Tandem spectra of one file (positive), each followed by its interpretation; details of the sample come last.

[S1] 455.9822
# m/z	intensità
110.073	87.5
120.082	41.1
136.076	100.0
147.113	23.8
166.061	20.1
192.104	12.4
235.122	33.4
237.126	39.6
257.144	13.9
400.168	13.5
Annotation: No formula scored well. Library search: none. Elutes at 3.2 min.

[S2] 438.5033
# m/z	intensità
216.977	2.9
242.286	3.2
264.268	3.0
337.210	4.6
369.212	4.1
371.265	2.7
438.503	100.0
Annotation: Best ion formula, uncertain: C30H64N+. Elutes at 7.3 min.

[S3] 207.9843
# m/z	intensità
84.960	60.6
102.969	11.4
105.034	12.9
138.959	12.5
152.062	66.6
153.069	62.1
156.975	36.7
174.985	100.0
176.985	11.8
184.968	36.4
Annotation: Likely inorganic or metal-containing ion. Confidence 0.80. Elutes at 5.3 min.

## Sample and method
Sample origin: Mus musculus
Mass spectrometer: impact
Preparation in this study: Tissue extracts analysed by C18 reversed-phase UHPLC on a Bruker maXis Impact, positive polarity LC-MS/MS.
Sample metadata: material: cervix; method: C18 RP-UHPLC positive maXis Impact
Repository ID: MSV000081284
